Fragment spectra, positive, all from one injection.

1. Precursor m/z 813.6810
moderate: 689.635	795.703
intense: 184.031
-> Tentatively the lipid SM 42:2;O2 (C47H93N2O6P, [M+H]+). This scan alone may not settle the call. RT = 22.9 min

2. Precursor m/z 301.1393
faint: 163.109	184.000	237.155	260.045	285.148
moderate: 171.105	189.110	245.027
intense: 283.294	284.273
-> Composition C16H22NaO4+; not identified further. This ion alone may not settle the call. RT = 23.4 min

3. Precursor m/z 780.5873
moderate: 361.322	762.641
intense: 420.345 [C26H46NO3+]
-> Tentatively the lipid PE 40:3 (C45H84NO8P, [M+H-H2O]+). RT = 23.0 min

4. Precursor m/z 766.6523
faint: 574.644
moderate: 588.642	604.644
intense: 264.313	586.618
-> Composition C46H88NO7+; not identified further. This scan alone may not settle the call. RT = 23.5 min

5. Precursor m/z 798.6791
faint: 636.566
moderate: 618.590
intense: 780.667 [C47H90NO7+]
-> Likely the lipid HexCer 41:1;O2 (C47H91NO8, [M+H]+). This scan alone may not settle the call. RT = 24.0 min

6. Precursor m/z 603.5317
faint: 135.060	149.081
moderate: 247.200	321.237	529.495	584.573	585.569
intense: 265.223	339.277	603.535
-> Composition C39H71O4+; not identified further. This scan alone may not settle the call. Much of the strong signal is not assigned to this ion. RT = 23.3 min

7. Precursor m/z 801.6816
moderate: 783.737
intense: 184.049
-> Ion formula probably C46H94N2O6P+. RT = 23.9 min

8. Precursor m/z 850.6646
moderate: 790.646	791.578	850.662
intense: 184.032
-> Ion formula probably C50H93NO7P+. This scan alone may not settle the call. RT = 23.0 min

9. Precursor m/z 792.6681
faint: 265.272	614.623 [C42H80NO+]
moderate: 252.268 [C17H34N+]	282.279 [C18H36NO+]
intense: 264.268 [C18H34N+]
-> Likely the lipid HexCer 42:2;O2 (C48H91NO8, [M+H-H2O]+). RT = 23.4 min

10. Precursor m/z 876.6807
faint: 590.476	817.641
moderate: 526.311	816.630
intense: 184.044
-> Ion formula probably C52H95NO7P+. This scan alone may not settle the call. RT = 23.7 min

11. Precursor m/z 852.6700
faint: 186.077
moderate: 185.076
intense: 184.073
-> Tentatively the lipid PC O-42:5 (C50H92NO7P, [M+H]+). What was isolated is the M+2 isotope of that ion. RT = 22.8 min

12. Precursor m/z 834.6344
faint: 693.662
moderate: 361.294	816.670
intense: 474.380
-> Composition C49H89NO7P+; not identified further. Class: Glycerophospholipids. This scan alone may not settle the call. RT = 23.9 min

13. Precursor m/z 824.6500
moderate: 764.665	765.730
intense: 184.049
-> Likely formula C48H90NO7P ([M+H]+, ion C48H91NO7P+). Class: Glycerophospholipids. This scan alone may not settle the call. RT = 23.0 min

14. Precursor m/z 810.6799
faint: 184.023 [C7H6NO5+]	630.745	649.661 [C47H85+]	670.778	750.597
moderate: 631.668
intense: 751.619	752.640 [C45H86NO7+]	793.677 [C48H91NO7+•]
-> Ion formula probably C48H92NO8+. This scan alone may not settle the call. RT = 23.5 min

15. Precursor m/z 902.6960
faint: 554.401	719.581	866.632	883.672	884.581
moderate: 592.520	841.780
intense: 184.036 [C4H11NO5P+]	842.639 [C51H89NO6P+]	843.600
-> Likely the lipid PC O-46:7 (C54H96NO7P, [M+H]+). This scan alone may not settle the call. RT = 23.6 min

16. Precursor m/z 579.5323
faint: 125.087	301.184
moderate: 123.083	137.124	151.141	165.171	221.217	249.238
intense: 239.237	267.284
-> Ion formula probably C37H71O4+. RT = 24.1 min

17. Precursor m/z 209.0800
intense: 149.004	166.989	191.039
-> Composition C11H13O4+; not identified further. This scan alone may not settle the call. Much of the strong signal is not assigned to this ion. RT = 23.8 min

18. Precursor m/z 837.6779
moderate: 146.981 [C2H5NaO4P+]
intense: 654.614	778.607 [C44H86NNaO6P+]
-> Likely the lipid SM 42:1;O2 (C47H95N2O6P, [M+Na]+). RT = 24.3 min

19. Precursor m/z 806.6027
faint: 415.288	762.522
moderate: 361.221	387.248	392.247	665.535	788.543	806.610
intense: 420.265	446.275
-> Composition C47H85NO7P+; not identified further. This scan alone may not settle the call. RT = 23.0 min

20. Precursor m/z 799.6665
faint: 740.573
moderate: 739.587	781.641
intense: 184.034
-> Ion formula probably C46H92N2O6P+. This scan alone may not settle the call. Much of the strong signal is not assigned to this ion. RT = 23.0 min

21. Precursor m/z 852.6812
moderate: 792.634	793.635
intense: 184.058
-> Ion formula probably C50H95NO7P+. This scan alone may not settle the call. RT = 23.9 min

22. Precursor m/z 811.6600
moderate: 146.981 [C2H5NaO4P+]	184.073	811.666 [C45H93N2NaO6P+ (precursor)]
intense: 628.599	752.591 [C42H84NNaO6P+]
-> Likely the lipid SM 40:0;O2 (C45H93N2O6P, [M+Na]+). RT = 23.6 min

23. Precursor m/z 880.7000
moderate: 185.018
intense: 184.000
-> Tentatively the lipid PC O-44:5 (C52H96NO7P, [M+H]+). What was isolated is the M+2 isotope of that ion. RT = 23.8 min

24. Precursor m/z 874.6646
moderate: 526.327 [C28H49NO6P+]	813.712
intense: 184.002	814.648 [C50H89NO5P+]	815.593 [C49H84O7P+]
-> Ion formula probably C52H93NO7P+. This scan alone may not settle the call. RT = 22.8 min

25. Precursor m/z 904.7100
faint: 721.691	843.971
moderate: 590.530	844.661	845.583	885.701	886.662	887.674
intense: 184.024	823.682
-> Ion formula probably C54H99NO7P+. This scan alone may not settle the call. RT = 23.7 min

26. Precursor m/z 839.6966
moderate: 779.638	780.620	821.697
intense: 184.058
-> Ion formula probably C49H96N2O6P+. This scan alone may not settle the call. Much of the strong signal is not assigned to this ion. RT = 23.3 min

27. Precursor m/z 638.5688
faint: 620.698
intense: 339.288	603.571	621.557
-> Likely formula C39H72O5 ([M+NH4]+, ion C39H76NO5+). Much of the strong signal is not assigned to this ion. RT = 23.3 min

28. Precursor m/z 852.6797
moderate: 792.625 [C47H87NO6P+]	793.599
intense: 184.030
-> Ion formula probably C50H95NO7P+. This scan alone may not settle the call. RT = 23.2 min

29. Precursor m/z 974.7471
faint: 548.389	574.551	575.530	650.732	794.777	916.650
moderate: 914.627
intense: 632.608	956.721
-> Ion formula probably C54H104NO13+. This scan alone may not settle the call. RT = 24.0 min

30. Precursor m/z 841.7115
faint: 717.692
moderate: 781.630 [C46H88NO6P+•]	782.678 [C47H93NO5P+]	823.774
intense: 184.086
-> Likely formula C49H97N2O6P ([M+H]+, ion C49H98N2O6P+). This scan alone may not settle the call. RT = 24.1 min

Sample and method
Organism: Homo sapiens
MS platform: LTQ Velos ETD
Preparation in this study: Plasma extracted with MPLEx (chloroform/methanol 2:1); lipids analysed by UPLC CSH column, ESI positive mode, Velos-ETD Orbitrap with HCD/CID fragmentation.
Run details: material: blood plasma; method: LC-MS/MS lipidomics, positive mode; clinical group: undiagnosed disease network participant (proband or relative)
Study: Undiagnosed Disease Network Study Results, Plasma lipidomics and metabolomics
